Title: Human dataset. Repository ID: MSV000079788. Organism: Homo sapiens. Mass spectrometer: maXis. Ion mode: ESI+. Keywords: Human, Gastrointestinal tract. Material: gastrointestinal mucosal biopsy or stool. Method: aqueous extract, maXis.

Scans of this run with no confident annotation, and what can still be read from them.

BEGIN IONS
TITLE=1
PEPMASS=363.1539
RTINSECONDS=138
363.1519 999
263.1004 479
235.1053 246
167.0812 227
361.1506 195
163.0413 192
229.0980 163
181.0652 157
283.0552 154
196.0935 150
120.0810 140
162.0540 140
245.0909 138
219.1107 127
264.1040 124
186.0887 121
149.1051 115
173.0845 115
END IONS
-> Fragments with one fitting formula: 120.0810 C8H10N+. Possible markers: 120.0810 (phenylalanine immonium).

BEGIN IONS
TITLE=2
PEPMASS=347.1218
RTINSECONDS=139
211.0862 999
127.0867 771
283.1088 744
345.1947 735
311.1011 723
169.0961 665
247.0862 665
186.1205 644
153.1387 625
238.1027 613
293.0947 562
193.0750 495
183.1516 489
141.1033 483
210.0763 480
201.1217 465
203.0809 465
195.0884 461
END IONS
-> Ion formula probably C17H19N2O6+. A better scan would help confirm this.

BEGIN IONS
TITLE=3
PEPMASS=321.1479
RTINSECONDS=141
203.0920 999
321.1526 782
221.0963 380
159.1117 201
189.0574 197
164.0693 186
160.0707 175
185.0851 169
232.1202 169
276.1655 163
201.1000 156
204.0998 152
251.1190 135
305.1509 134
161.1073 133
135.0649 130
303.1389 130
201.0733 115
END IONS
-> Mass differences fit H2O to 303.1389. Fragments with one fitting formula: 161.1073 C10H13N2+.

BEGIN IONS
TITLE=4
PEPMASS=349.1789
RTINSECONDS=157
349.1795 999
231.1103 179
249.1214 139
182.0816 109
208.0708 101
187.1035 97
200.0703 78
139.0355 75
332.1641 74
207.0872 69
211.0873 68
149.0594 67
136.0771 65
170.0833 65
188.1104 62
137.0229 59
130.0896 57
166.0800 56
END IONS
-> Unassigned.

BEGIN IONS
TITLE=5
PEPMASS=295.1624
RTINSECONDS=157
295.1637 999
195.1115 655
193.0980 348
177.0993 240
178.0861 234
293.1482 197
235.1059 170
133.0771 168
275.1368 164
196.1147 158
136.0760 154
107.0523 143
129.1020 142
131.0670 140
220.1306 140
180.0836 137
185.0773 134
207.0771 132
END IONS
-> Ion formula probably C15H23N2O4+. A better scan would help confirm this.

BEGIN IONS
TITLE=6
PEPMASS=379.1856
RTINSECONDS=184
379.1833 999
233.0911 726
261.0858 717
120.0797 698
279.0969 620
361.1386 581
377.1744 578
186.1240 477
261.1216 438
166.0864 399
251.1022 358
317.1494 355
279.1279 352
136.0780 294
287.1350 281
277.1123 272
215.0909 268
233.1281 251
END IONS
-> Mass differences fit C6H10O4 to 233.1281. Tentative formulas, best first: C19H27N2O6+ (75% of fragment height).

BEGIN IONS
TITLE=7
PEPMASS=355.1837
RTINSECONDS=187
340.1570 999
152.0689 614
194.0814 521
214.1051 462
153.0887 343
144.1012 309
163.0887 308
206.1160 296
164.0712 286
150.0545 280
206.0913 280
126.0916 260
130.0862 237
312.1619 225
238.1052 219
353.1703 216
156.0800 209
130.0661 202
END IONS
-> Fragments with one fitting formula: 156.0800 C11H10N+, 130.0661 C9H8N+, 126.0916 C7H12NO+. Possible markers: 130.0661 (indole methylene).

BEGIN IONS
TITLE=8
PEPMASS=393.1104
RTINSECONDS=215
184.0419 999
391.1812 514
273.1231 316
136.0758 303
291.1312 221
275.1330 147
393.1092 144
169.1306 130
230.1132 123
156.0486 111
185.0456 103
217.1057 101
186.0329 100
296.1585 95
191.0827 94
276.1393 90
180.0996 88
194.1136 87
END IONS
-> No annotation.

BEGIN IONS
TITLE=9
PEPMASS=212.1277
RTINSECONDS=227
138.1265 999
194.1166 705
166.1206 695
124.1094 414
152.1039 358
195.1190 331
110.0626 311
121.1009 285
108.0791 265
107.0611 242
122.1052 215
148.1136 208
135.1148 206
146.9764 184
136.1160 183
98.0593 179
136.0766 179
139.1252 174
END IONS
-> Likely formula C11H17NO3 ([M+H]+, ion C11H18NO3+). Some main peaks are unassigned, so the spectrum may be mixed.

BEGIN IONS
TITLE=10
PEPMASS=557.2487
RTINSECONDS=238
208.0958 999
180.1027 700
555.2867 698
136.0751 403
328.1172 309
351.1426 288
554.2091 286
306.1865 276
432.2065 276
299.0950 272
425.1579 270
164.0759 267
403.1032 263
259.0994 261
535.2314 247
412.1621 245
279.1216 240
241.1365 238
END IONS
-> Unknown.

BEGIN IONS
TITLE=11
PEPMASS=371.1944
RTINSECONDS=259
371.1951 999 C21H27N2O4+ precursor
271.1421 462 C16H19N2O2+
272.1448 65
171.0900 58
209.1069 54 C14H13N2+
353.1460 45
253.1289 43
152.0704 40 C8H10NO2+
246.1153 40
148.0736 36
369.1697 35
214.0939 34
270.1138 32 C16H16NO3+
180.0621 31
208.0923 30
186.0889 27
194.0870 27
110.0593 27 C6H8NO+
END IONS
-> Likely formula C21H26N2O4 ([M+H]+, ion C21H27N2O4+). A better scan would help confirm this. Estimated probability 0.80.

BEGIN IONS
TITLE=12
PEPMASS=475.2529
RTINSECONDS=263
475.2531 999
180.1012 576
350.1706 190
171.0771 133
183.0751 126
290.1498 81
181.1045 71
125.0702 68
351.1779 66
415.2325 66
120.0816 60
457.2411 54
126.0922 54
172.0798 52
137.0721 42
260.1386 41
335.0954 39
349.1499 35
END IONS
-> Mass differences fit C2H4O2 to 415.2325. Fragments with one fitting formula: 126.0922 C7H12NO+, 120.0816 C8H10N+.

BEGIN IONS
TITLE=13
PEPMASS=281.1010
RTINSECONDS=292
165.0539 999 C9H9O3+
179.0694 339 C10H11O3+
175.0751 148 C11H11O2+
221.0775 136
223.0943 128
147.0443 127 C9H7O2+
241.0738 123
205.0841 122
167.0375 102
180.0729 100
153.0549 97 C8H9O3+
161.0602 88 C10H9O2+
123.0448 83 C7H7O2+
239.0947 81
133.0632 79
223.0606 68 C11H11O5+ (C3H6O lost)
225.0963 66
249.1081 66
END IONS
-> Likely formula C14H16O6 ([M+H]+, ion C14H17O6+). Estimated probability 0.81.

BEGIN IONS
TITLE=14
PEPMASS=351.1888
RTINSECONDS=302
166.0860 999 C9H12NO2+
148.0755 747 C9H10NO+
208.0972 278 C11H14NO3+
231.1458 271
259.1425 239 C15H19N2O2+ (C3H8O3 lost)
138.0913 203 C8H12NO+
194.0799 185 C10H12NO3+
136.0741 156
224.1286 128 C12H18NO3+
226.1055 121
273.1573 110
291.1718 108 C16H23N2O3+ (C2H4O2 lost)
167.0872 95
134.0630 90
132.0796 82 C9H10N+
135.0676 81
180.1013 81 C10H14NO2+
149.0800 80
END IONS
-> Ion formula probably C18H27N2O5+. Estimated probability 0.64.

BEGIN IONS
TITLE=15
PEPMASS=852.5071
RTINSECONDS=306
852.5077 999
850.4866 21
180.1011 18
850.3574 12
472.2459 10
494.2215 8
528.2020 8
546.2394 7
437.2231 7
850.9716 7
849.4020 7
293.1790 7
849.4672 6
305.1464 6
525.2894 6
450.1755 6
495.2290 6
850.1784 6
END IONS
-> Ion formula probably C45H74NO14+.
